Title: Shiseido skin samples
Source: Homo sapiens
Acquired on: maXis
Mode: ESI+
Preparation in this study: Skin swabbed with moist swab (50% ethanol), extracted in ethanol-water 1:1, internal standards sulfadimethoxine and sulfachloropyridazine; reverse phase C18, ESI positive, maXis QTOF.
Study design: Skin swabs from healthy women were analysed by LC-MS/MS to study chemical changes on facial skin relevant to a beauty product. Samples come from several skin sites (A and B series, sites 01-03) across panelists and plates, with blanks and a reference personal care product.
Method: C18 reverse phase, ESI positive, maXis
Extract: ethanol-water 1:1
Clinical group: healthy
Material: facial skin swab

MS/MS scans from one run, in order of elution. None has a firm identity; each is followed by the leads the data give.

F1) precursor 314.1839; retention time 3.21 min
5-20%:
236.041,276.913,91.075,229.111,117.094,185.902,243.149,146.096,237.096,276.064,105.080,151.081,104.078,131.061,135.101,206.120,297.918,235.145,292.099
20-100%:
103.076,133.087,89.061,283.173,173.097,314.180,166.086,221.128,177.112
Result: By mass alone: 135.101 C6H15O3+, 91.075 C4H11O2+, 89.061 C4H9O2+. Commonly read as 89.061 (polyethylene glycol unit), though other structures fit. No formula scored well. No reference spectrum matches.

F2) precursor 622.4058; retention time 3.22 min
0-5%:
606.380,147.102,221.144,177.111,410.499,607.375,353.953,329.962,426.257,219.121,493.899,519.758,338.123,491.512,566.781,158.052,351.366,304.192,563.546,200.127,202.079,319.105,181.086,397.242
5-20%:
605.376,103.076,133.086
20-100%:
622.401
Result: Tentatively COCCOCCOCCOCCOCCOCCOCCOCCOCCOCCOCCOCCOCCO (C27H56O14, [M+NH4]+). This scan alone may not settle the call. Confidence 0.66.
Ranked candidates for C27H56O14 [M+NH4]+: COCCOCCOCCOCCOCCOCCOCCOCCOCCOCCOCCOCCOCCO 66%; none of these 34%
Assigned peaks: m/z 103.076 C5H11O2+; m/z 133.086 C6H13O3+; m/z 147.102 C7H15O3+; m/z 177.111 C8H17O4+; m/z 181.086 C10H13O3+; m/z 200.127 C10H18NO3+; m/z 219.121 C10H19O5+; m/z 304.192 C18H26NO3+; m/z 351.366 C24H47O+; m/z 605.376 C27H57O14+ (NH3 lost); m/z 622.401 C27H60NO14+ precursor

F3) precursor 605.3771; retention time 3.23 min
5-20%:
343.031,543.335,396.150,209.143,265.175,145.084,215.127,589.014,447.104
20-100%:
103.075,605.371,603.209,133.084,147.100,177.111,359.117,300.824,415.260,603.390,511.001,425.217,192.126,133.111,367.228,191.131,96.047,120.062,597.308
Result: Best ion formula, uncertain: C27H57O14+. This scan alone may not settle the call. Much of the strong signal is not assigned to this ion.

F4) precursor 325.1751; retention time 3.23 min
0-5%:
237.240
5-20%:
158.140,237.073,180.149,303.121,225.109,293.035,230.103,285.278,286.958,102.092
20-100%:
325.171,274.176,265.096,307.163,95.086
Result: Losses from the precursor: H2O to 307.163. By mass alone: 95.086 C7H11+. No formula scored well. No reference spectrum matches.

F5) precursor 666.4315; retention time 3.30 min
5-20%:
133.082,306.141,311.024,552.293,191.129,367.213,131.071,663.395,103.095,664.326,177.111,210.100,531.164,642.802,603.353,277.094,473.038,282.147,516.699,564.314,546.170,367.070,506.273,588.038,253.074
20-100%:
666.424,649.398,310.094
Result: Best ion formula, uncertain: C29H64NO15+. This scan alone may not settle the call.

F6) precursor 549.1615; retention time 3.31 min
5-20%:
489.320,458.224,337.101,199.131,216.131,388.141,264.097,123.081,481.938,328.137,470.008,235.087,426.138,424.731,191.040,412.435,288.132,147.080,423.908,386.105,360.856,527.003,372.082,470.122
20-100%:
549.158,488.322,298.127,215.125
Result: Best ion formula, uncertain: C24H30NaO13+. Another ion of the same compound would help confirm this.

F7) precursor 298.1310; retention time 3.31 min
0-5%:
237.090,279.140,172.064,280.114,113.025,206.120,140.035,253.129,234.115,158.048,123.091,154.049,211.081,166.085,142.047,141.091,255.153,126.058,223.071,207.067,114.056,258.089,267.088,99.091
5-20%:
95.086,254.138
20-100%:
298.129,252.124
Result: Best ion formula, uncertain: C14H20NO6+. Confidence 0.79.
Assigned peaks: m/z 95.086 C7H11+; m/z 113.025 C5H5O3+; m/z 114.056 C5H8NO2+; m/z 140.035 C6H6NO3+; m/z 141.091 C8H13O2+; m/z 154.049 C7H8NO3+; m/z 166.085 C9H12NO2+; m/z 206.120 C12H16NO2+ (C2H4O4 lost); m/z 207.067 C11H11O4+ (C3H9NO2 lost); m/z 234.115 C13H16NO3+ (CH2O2 + H2O lost); m/z 252.124 C13H18NO4+ (CH2O2 lost); m/z 254.138 C13H20NO4+ (CO2 lost); m/z 267.088 C13H15O6+ (CH5N lost); m/z 298.129 C14H20NO6+ precursor

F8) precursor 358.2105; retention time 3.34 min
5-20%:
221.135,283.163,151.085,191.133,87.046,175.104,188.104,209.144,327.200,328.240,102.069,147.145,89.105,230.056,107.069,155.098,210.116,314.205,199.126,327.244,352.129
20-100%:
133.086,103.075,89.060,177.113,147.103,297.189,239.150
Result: By mass alone: 107.069 C4H11O3+, 89.060 C4H9O2+, 87.046 C4H7O2+. Commonly read as 89.060 (polyethylene glycol unit), though other structures fit. No formula scored well. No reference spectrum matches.

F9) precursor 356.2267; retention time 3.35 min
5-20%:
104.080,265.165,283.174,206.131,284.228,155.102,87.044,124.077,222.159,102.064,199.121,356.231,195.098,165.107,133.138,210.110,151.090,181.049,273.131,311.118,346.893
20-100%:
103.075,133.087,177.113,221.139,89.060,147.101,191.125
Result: Losses from the precursor: C3H9NO2 to 265.165. By mass alone: 124.077 C7H10NO+, 102.064 C3H8N3O+, 89.060 C4H9O2+, 87.044 C4H7O2+. Commonly read as 89.060 (polyethylene glycol unit), though other structures fit. No formula scored well. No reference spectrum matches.

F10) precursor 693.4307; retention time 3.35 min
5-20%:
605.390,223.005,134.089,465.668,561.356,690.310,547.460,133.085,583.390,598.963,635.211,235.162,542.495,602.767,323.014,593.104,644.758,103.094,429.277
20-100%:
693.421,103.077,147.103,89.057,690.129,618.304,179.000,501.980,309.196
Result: Best ion formula, uncertain: C31H65O16+. This scan alone may not settle the call. Much of the strong signal is not assigned to this ion.

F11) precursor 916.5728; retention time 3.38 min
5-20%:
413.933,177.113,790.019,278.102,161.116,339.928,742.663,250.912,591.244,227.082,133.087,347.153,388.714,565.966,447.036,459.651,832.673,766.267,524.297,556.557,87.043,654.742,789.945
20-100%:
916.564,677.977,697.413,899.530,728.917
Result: Best ion formula, uncertain: C40H86NO21+. This scan alone may not settle the call.

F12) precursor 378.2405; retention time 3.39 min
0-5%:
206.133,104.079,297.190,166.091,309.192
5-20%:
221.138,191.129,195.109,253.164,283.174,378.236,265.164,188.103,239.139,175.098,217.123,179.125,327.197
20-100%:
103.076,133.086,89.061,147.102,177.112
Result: Best ion formula, uncertain: C20H32N3O4+. Confidence 0.51.
Assigned peaks: m/z 103.076 C5H11O2+; m/z 147.102 C7H15O3+; m/z 175.098 C8H15O4+; m/z 188.103 C7H14N3O3+; m/z 191.129 C9H19O4+; m/z 217.123 C14H17O2+; m/z 239.139 C12H19N2O3+; m/z 378.236 C20H32N3O4+ precursor

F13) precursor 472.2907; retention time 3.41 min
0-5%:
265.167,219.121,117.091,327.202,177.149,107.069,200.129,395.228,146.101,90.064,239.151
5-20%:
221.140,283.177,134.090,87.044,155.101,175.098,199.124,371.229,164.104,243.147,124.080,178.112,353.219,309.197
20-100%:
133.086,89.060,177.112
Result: By mass alone: 89.060 C4H9O2+, 87.044 C4H7O2+. Commonly read as 89.060 (polyethylene glycol unit), though other structures fit. No formula scored well. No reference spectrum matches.

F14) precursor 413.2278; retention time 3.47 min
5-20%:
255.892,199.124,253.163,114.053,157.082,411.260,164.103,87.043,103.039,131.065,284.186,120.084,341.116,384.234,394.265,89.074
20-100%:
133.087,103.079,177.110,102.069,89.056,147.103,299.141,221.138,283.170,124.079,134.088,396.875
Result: Losses from the precursor: C5H7NO3 to 284.186. By mass alone: 87.043 C4H7O2+. No formula scored well. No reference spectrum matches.

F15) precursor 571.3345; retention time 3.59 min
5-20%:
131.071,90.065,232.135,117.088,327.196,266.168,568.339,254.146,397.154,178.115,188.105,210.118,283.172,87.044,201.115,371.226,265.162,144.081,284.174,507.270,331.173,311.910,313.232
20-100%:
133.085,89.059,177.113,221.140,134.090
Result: By mass alone: 89.059 C4H9O2+, 87.044 C4H7O2+. Commonly read as 89.059 (polyethylene glycol unit), though other structures fit. No formula scored well. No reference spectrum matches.

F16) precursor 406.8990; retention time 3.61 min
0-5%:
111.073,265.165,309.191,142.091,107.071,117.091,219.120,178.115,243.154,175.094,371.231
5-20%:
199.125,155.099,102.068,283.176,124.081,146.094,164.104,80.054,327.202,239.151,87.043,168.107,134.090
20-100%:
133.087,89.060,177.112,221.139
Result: By mass alone: 89.060 C4H9O2+, 87.043 C4H7O2+. Commonly read as 89.060 (polyethylene glycol unit), though other structures fit. No formula scored well. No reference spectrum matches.

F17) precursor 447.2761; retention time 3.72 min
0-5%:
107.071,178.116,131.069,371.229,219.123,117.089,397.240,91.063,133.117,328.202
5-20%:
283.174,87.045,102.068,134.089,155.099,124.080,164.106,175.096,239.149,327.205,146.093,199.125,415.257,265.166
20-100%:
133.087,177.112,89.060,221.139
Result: By mass alone: 89.060 C4H9O2+, 87.045 C4H7O2+. Commonly read as 89.060 (polyethylene glycol unit), though other structures fit. No formula scored well. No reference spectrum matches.

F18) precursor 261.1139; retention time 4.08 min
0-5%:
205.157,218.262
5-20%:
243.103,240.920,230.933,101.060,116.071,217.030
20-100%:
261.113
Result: Losses from the precursor: H2O to 243.103. By mass alone: 116.071 C5H10NO2+. No formula scored well. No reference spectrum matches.

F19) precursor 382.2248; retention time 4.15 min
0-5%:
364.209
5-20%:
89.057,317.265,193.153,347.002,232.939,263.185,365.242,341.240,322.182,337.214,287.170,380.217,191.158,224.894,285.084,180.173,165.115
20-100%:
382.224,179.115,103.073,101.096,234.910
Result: Best ion formula, uncertain: C20H32NO6+. This scan alone may not settle the call. Much of the strong signal is not assigned to this ion.
